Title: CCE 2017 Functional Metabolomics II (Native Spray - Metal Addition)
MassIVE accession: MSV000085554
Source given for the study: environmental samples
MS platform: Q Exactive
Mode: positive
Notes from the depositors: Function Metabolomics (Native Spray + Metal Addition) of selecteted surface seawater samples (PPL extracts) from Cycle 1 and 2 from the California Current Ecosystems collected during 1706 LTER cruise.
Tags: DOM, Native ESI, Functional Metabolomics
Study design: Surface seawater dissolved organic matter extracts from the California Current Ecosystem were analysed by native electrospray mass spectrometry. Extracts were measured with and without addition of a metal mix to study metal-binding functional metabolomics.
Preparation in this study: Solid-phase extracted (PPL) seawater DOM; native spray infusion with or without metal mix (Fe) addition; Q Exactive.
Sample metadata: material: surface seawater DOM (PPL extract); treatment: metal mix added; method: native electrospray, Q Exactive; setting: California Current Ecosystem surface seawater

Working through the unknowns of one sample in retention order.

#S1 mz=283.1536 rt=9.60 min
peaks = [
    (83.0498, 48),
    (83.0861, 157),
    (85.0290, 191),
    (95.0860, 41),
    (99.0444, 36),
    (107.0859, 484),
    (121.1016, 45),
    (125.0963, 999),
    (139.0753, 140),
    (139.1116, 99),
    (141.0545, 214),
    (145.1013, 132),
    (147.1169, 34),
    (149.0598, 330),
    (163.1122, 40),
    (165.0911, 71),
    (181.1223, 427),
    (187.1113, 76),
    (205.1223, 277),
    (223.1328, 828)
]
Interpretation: C15H23O5+; most likely C15H22O5 as [M+H]+. No structure assigned.
Peak formulas, by exact mass: 223.1328: C13H19O3+; 205.1223: C13H17O2+; 181.1223: C11H17O2+; 165.0911: C10H13O2+; 163.1122: C11H15O+; 149.0598: C9H9O2+; 145.1013: C11H13+; 141.0545: C7H9O3+; 139.1116: C9H15O+; 139.0753: C8H11O2+; 125.0963: C8H13O+; 121.1016: C9H13+; 107.0859: C8H11+; 95.0860: C7H11+; 85.0290: C4H5O2+; 83.0861: C6H11+; 83.0498: C5H7O+

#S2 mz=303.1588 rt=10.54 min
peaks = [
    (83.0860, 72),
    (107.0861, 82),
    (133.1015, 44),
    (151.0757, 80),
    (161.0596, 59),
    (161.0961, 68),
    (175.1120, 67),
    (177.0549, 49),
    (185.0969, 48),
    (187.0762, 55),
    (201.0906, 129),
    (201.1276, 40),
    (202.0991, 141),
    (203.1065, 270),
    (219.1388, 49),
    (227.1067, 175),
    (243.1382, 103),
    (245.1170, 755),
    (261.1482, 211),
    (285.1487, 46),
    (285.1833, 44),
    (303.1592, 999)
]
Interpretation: Composition C18H23O4+; not identified further.

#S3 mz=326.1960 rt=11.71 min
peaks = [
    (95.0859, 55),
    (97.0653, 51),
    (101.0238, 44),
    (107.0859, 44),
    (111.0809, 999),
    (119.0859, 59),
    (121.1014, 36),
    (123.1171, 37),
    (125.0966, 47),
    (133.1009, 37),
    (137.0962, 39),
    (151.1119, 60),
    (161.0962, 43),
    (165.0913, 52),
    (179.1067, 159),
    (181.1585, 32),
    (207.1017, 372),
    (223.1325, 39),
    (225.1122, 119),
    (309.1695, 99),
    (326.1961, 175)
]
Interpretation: C17H28NO5+; most likely C17H24O5 as [M+NH4]+. No structure assigned.
Peak formulas, by exact mass: 326.1961: precursor; 225.1122: C12H17O4+; 207.1017: C12H15O3+; 179.1067: C11H15O2+; 165.0913: C10H13O2+; 161.0962: C11H13O+; 151.1119: C10H15O+; 125.0966: C8H13O+; 119.0859: C9H11+; 111.0809: C7H11O+; 107.0859: C8H11+; 101.0238: C4H5O3+; 97.0653: C6H9O+; 95.0859: C7H11+

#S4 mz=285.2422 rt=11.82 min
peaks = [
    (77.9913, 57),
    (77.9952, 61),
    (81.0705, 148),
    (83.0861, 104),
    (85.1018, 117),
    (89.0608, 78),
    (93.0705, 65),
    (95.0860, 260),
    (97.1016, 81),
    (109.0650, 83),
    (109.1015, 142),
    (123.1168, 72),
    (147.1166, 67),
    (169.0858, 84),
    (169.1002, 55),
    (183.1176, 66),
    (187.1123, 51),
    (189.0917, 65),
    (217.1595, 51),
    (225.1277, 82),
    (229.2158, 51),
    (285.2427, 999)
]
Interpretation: C17H33O3+; most likely C17H32O3 as [M+H]+. No structure assigned.
Peak formulas, by exact mass: 285.2427: precursor; 147.1166: C11H15+; 123.1168: C9H15+; 109.1015: C8H13+; 109.0650: C7H9O+; 97.1016: C7H13+; 95.0860: C7H11+; 93.0705: C7H9+; 85.1018: C6H13+; 83.0861: C6H11+; 81.0705: C6H9+
Structure candidates for C17H32O3 [M+H]+, most likely first: 2-tetradecyloxirane-2-carboxylic acid, CCCCCCCCCCCCCCC1(C(=O)O)CO1 10%; something else 90%

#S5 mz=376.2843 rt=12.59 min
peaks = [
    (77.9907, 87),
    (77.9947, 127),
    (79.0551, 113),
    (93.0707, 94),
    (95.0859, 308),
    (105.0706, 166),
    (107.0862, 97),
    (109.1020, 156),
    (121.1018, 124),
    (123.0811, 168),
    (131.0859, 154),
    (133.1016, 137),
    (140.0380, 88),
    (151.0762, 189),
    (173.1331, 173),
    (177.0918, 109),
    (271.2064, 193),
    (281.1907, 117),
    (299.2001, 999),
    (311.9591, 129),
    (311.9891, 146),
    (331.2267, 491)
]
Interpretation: Best ion formula, uncertain: C23H38NO3+.
Peak formulas, by exact mass: 281.1907: C20H25O+; 271.2064: C19H27O+; 177.0918: C11H13O2+; 173.1331: C13H17+; 151.0762: C9H11O2+; 133.1016: C10H13+; 131.0859: C10H11+; 123.0811: C8H11O+; 121.1018: C9H13+; 109.1020: C8H13+; 107.0862: C8H11+; 105.0706: C8H9+; 95.0859: C7H11+; 93.0707: C7H9+; 79.0551: C6H7+

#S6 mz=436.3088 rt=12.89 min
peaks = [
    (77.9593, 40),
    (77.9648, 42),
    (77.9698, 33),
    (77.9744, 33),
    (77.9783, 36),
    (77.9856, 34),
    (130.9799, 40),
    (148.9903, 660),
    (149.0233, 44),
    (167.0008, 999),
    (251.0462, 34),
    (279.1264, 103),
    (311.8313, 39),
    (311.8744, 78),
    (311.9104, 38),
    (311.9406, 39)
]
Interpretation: C22H46NO5S+; most likely C22H42O5S as [M+NH4]+. No structure assigned.
Peak formulas, by exact mass: 279.1264: C12H23O5S+; 167.0008: C4H7O5S+; 148.9903: C4H5O4S+; 130.9799: C4H3O3S+

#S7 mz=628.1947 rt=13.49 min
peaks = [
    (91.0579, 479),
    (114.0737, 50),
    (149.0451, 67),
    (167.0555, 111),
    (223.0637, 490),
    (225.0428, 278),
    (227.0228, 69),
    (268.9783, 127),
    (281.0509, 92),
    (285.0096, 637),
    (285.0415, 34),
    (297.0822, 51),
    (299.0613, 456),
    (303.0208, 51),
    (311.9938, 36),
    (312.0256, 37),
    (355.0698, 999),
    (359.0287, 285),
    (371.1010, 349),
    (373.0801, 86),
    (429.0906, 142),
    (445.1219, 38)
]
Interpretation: Reads as siloxane background ion.

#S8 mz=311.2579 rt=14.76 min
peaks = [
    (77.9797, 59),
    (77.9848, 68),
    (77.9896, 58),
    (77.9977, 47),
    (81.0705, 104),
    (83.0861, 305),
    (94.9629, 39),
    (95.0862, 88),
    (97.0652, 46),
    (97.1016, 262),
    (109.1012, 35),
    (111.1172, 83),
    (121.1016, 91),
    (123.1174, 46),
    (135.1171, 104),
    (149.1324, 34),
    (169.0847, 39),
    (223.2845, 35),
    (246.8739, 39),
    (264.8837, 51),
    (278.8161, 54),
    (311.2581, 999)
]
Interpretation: Tentatively the lipid MG 16:1 (C19H36O4, [M+H-H2O]+).
Peak formulas, by exact mass: 311.2581: precursor; 149.1324: C11H17+; 135.1171: C10H15+; 123.1174: C9H15+; 121.1016: C9H13+; 111.1172: C8H15+; 109.1012: C8H13+; 97.1016: C7H13+; 97.0652: C6H9O+; 95.0862: C7H11+; 83.0861: C6H11+; 81.0705: C6H9+

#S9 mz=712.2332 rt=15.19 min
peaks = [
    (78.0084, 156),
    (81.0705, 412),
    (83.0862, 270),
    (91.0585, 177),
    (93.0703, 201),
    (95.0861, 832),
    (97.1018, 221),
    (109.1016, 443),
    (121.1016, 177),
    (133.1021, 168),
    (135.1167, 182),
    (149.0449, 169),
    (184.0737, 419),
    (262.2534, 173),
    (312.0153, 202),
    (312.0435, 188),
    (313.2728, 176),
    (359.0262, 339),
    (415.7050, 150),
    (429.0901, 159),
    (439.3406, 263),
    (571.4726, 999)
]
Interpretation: Fragments with one fitting formula: 149.0449 C5H9O5+, 133.1021 C10H13+, 121.1016 C9H13+, 109.1016 C8H13+, 97.1018 C7H13+, 95.0861 C7H11+, 93.0703 C7H9+, 83.0862 C6H11+, 81.0705 C6H9+. Formula: undetermined. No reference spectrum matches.

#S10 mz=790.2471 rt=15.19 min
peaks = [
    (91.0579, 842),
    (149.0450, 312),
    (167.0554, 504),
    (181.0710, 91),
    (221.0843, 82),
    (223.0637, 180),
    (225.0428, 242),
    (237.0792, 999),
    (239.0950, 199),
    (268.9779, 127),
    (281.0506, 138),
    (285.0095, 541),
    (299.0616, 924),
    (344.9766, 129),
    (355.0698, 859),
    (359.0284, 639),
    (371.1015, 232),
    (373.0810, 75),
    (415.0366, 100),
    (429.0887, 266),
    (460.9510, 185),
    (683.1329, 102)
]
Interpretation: Fragments with one fitting formula: 149.0450 C5H9O5+. Formula: undetermined. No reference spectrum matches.

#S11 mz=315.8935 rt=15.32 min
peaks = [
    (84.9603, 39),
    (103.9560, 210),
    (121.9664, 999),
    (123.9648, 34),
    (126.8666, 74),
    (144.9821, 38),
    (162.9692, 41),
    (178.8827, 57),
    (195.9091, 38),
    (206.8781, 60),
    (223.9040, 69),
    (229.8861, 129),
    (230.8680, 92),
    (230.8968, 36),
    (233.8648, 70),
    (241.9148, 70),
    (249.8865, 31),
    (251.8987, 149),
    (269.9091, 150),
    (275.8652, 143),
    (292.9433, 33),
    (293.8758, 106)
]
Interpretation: Reads as inorganic or metal-containing ion.

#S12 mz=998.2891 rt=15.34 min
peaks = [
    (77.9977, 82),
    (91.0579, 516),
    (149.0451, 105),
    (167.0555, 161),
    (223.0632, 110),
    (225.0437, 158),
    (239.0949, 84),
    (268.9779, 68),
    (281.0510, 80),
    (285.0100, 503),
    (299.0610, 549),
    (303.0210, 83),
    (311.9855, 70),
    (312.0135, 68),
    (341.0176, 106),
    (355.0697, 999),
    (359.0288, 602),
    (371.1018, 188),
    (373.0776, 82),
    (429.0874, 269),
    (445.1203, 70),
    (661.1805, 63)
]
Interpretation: Reads as siloxane background ion.
